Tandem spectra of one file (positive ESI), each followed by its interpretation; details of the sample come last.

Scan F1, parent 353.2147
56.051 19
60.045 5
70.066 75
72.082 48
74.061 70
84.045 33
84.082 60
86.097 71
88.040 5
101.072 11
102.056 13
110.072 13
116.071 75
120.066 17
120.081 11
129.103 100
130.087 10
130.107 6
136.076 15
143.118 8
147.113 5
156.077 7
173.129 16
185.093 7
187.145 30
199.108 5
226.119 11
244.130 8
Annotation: Small ions: 156.077 C6H10N3O2+, 147.113 C6H15N2O2+, 143.118 C7H15N2O+, 136.076 C8H10NO+, 130.087 C6H12NO2+, 129.103 C6H13N2O+, 120.081 C8H10N+, 120.066 C4H10NO3+, 116.071 C5H10NO2+, 110.072 C5H8N3+, 102.056 C4H8NO2+, 101.072 C4H9N2O+, 88.040 C3H6NO2+, 86.097 C5H12N+, 84.082 C5H10N+, 84.045 C4H6NO+, 74.061 C3H8NO+, 72.082 C4H10N+, 70.066 C4H8N+, 60.045 C2H6NO+, 56.051 C3H6N+. Often a marker: 136.076 (tyrosine immonium), 86.097 (leucine or isoleucine immonium), 84.082 (lysine or pipecolate immonium); isomers are possible. tR 506 s.

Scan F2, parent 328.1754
56.050 7 C3H6N+
60.045 21 C2H6NO+
70.066 100 C4H8N+
72.082 28 C4H10N+
74.061 15 C3H8NO+
84.045 15 C4H6NO+
84.082 47 C5H10N+
86.061 20 C4H8NO+
86.097 34 C5H12N+
98.985 5
102.056 6 C4H8NO2+
104.054 5
110.072 33
114.056 17 C5H8NO2+
116.071 60 C5H10NO2+
120.081 5 C8H10N+
127.087 5
129.103 64
130.087 5 C6H12NO2+
145.061 5
155.082 7
156.077 27
199.108 5
226.156 38
240.099 6
283.178 7
295.095 5
297.121 5
Annotation: Ion formula probably C16H26NO6+. This spectrum alone may not be enough to confirm it. (p = 0.52). tR 506 s.

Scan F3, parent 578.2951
70.066 18 C4H8N+
86.097 5 C5H12N+
110.072 28 C5H8N3+
116.071 23 C5H10NO2+
138.066 9 C6H8N3O+
178.134 11 C10H16N3+
185.093 12 C8H13N2O3+
213.088 52 C9H13N2O4+
223.156 100
231.098 11 C9H15N2O5+
251.151 40
328.151 15 C14H22N3O6+
Annotation: Likely formula C26H39N7O8 ([M+H]+, ion C26H40N7O8+). (p = 0.86). tR 507 s.

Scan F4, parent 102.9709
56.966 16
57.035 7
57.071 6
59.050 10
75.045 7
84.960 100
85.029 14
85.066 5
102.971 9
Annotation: Neutral losses: H2O to 84.960, CH2O2 to 56.966. tR 510 s.

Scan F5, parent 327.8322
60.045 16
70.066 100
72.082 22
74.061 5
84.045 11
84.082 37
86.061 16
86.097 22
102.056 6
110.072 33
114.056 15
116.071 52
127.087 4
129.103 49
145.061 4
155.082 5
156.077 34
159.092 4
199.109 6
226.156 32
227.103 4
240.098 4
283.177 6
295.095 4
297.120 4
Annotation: Small ions: 116.071 C5H10NO2+, 114.056 C5H8NO2+, 110.072 C5H8N3+, 102.056 C4H8NO2+, 86.097 C5H12N+, 86.061 C4H8NO+, 84.082 C5H10N+, 84.045 C4H6NO+, 74.061 C3H8NO+, 72.082 C4H10N+, 70.066 C4H8N+, 60.045 C2H6NO+. Often a marker: 110.072 (histidine immonium), 86.097 (leucine or isoleucine immonium), 84.082 (lysine or pipecolate immonium); isomers are possible. tR 507 s.

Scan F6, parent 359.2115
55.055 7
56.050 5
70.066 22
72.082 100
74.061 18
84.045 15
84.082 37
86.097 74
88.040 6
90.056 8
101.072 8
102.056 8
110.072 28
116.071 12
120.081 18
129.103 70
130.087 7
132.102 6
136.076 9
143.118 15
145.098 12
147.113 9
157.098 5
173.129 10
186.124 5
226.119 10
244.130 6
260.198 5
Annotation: Small ions: 147.113 C6H15N2O2+, 145.098 C6H13N2O2+, 136.076 C8H10NO+, 130.087 C6H12NO2+, 129.103 C6H13N2O+, 120.081 C8H10N+, 116.071 C5H10NO2+, 110.072 C5H8N3+, 102.056 C4H8NO2+, 101.072 C4H9N2O+, 90.056 C3H8NO2+, 88.040 C3H6NO2+, 86.097 C5H12N+, 84.082 C5H10N+, 84.045 C4H6NO+, 74.061 C3H8NO+, 72.082 C4H10N+, 70.066 C4H8N+, 55.055 C4H7+. Often a marker: 120.081 (phenylalanine immonium), 110.072 (histidine immonium), 86.097 (leucine or isoleucine immonium); isomers are possible. Formula candidates: C16H31N4O3S+ (100% of fragment height). tR 510 s.

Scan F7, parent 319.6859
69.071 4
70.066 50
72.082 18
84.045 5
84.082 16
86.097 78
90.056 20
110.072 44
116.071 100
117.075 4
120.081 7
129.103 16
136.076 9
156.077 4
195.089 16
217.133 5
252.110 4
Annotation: Small ions: 116.071 C5H10NO2+, 110.072 C5H8N3+, 90.056 C3H8NO2+, 86.097 C5H12N+, 84.082 C5H10N+, 72.082 C4H10N+, 70.066 C4H8N+. Often a marker: 110.072 (histidine immonium), 86.097 (leucine or isoleucine immonium), 84.082 (lysine or pipecolate immonium); isomers are possible. tR 507 s.

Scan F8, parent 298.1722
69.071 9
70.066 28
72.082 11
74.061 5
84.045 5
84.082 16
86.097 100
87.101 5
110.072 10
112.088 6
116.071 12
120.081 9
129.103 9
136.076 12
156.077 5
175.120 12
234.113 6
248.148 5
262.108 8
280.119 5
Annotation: Small ions: 129.103 C6H13N2O+, 112.088 C5H10N3+, 110.072 C5H8N3+, 86.097 C5H12N+, 84.082 C5H10N+, 74.061 C3H8NO+, 72.082 C4H10N+, 70.066 C4H8N+, 69.071 C5H9+. Often a marker: 86.097 (leucine or isoleucine immonium), 84.082 (lysine or pipecolate immonium), 70.066 (proline immonium); isomers are possible. tR 507 s.

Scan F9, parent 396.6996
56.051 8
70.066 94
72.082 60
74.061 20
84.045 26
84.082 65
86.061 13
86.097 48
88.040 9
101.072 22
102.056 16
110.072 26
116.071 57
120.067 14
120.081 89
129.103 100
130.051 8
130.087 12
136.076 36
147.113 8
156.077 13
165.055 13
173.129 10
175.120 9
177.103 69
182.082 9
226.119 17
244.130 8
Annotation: Small ions: 156.077 C6H10N3O2+, 147.113 C6H15N2O2+, 130.087 C6H12NO2+, 130.051 C5H8NO3+, 129.103 C6H13N2O+, 120.081 C8H10N+, 116.071 C5H10NO2+, 110.072 C5H8N3+, 102.056 C4H8NO2+, 101.072 C4H9N2O+, 88.040 C3H6NO2+, 86.097 C5H12N+, 86.061 C4H8NO+, 84.082 C5H10N+, 84.045 C4H6NO+, 74.061 C3H8NO+, 72.082 C4H10N+, 70.066 C4H8N+, 56.051 C3H6N+. Often a marker: 120.081 (phenylalanine immonium), 110.072 (histidine immonium), 86.097 (leucine or isoleucine immonium); isomers are possible. tR 509 s.

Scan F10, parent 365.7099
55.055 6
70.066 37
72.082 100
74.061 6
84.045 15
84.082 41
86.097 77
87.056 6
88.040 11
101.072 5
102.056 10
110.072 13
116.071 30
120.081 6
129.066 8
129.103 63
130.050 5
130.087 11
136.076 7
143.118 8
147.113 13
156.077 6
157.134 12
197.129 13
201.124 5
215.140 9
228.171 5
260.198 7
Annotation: Small ions: 156.077 C6H10N3O2+, 147.113 C6H15N2O2+, 130.087 C6H12NO2+, 129.103 C6H13N2O+, 129.066 C5H9N2O2+, 120.081 C8H10N+, 116.071 C5H10NO2+, 110.072 C5H8N3+, 102.056 C4H8NO2+, 88.040 C3H6NO2+, 87.056 C3H7N2O+, 86.097 C5H12N+, 84.082 C5H10N+, 84.045 C4H6NO+, 74.061 C3H8NO+, 72.082 C4H10N+, 70.066 C4H8N+, 55.055 C4H7+. Often a marker: 86.097 (leucine or isoleucine immonium), 84.082 (lysine or pipecolate immonium), 84.045 (glutamate or glutamine fragment); isomers are possible. tR 509 s.

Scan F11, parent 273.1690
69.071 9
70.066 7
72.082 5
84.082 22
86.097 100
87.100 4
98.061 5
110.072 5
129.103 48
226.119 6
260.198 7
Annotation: Small ions: 110.072 C5H8N3+, 98.061 C5H8NO+, 86.097 C5H12N+, 84.082 C5H10N+, 70.066 C4H8N+, 69.071 C5H9+. Often a marker: 86.097 (leucine or isoleucine immonium), 84.082 (lysine or pipecolate immonium); isomers are possible. tR 511 s.

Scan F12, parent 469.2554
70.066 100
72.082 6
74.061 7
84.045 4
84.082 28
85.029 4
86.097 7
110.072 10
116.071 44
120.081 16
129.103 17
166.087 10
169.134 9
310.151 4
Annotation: Small ions: 129.103 C6H13N2O+, 120.081 C8H10N+, 116.071 C5H10NO2+, 110.072 C5H8N3+, 86.097 C5H12N+, 84.082 C5H10N+, 74.061 C3H8NO+, 72.082 C4H10N+, 70.066 C4H8N+. Often a marker: 120.081 (phenylalanine immonium), 84.082 (lysine or pipecolate immonium), 70.066 (proline immonium); isomers are possible. Formula candidates: C23H37N2O8+ (92% of fragment height). tR 506 s.

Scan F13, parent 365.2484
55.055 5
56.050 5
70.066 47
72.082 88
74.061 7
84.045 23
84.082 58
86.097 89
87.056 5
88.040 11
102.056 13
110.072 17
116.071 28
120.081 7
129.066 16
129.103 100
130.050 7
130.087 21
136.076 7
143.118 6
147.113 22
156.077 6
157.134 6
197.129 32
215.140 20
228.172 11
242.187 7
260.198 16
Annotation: Small ions: 156.077 C6H10N3O2+, 147.113 C6H15N2O2+, 136.076 C8H10NO+, 130.087 C6H12NO2+, 130.050 C5H8NO3+, 129.103 C6H13N2O+, 129.066 C5H9N2O2+, 120.081 C8H10N+, 116.071 C5H10NO2+, 110.072 C5H8N3+, 102.056 C4H8NO2+, 88.040 C3H6NO2+, 86.097 C5H12N+, 84.082 C5H10N+, 84.045 C4H6NO+, 74.061 C3H8NO+, 72.082 C4H10N+, 70.066 C4H8N+, 55.055 C4H7+. Often a marker: 110.072 (histidine immonium), 86.097 (leucine or isoleucine immonium), 84.082 (lysine or pipecolate immonium); isomers are possible. tR 510 s.

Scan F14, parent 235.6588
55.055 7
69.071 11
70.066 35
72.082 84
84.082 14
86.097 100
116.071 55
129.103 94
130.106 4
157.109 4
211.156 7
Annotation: Not annotated. tR 509 s.

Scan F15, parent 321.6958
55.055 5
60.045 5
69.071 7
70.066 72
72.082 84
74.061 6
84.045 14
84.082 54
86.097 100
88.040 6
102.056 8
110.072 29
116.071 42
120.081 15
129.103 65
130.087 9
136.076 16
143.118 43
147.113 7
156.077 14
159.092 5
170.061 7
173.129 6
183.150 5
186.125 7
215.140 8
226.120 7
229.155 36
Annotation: Small ions: 120.081 C8H10N+, 116.071 C5H10NO2+, 110.072 C5H8N3+, 102.056 C4H8NO2+, 88.040 C3H6NO2+, 86.097 C5H12N+, 84.082 C5H10N+, 84.045 C4H6NO+, 74.061 C3H8NO+, 72.082 C4H10N+, 70.066 C4H8N+, 69.071 C5H9+, 55.055 C4H7+. Often a marker: 120.081 (phenylalanine immonium), 110.072 (histidine immonium), 86.097 (leucine or isoleucine immonium); isomers are possible. tR 507 s.

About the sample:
Organism: Mus musculus
Instrument: Q-Exactive
Study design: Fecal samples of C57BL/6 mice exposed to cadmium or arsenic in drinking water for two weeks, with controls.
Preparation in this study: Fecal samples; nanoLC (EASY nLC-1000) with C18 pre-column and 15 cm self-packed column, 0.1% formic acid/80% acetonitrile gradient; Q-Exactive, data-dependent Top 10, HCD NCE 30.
Time: 2 weeks exposure
Method: nanoLC Q-Exactive positive DDA
Strain: C57BL/6
Material: feces
Medium: drinking water
Dataset: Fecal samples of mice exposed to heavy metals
